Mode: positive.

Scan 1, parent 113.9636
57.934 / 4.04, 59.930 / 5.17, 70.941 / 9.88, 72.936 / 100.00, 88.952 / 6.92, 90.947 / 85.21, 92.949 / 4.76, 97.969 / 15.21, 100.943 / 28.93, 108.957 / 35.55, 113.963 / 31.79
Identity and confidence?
Reads as inorganic or metal-containing ion. Observed at 12.4 min.

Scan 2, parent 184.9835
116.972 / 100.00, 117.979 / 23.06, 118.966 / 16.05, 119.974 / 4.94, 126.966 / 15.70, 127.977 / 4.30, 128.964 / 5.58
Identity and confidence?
Reads as inorganic or metal-containing ion. Observed at 11.7 min.

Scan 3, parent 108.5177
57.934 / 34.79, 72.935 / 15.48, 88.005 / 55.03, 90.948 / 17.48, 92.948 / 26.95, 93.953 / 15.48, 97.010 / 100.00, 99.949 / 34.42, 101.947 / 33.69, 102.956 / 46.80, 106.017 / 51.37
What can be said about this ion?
Reads as inorganic or metal-containing ion. A better scan would help confirm this. Observed at 12.2 min.

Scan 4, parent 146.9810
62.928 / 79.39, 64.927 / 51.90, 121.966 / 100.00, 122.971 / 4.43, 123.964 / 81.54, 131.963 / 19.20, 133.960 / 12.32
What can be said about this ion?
Reads as inorganic or metal-containing ion. Observed at 12.1 min.

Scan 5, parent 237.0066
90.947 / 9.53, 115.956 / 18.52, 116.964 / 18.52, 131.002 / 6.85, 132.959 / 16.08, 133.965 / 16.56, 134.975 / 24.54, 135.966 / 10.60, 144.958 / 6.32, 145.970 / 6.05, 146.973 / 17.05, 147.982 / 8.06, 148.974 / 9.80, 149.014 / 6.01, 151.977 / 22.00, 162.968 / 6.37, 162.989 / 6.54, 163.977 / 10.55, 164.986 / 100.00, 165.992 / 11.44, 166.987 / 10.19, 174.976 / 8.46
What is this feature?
Reads as inorganic or metal-containing ion. Observed at 12.5 min.

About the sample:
Source given for the study: food metagenome
Mass spectrometer: maXis
Study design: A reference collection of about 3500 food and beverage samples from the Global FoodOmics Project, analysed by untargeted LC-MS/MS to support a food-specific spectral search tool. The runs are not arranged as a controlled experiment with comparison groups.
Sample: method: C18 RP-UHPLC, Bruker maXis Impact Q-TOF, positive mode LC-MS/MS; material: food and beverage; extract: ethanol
Study: Global Foodomics dataset 3500
Tags: food
MassIVE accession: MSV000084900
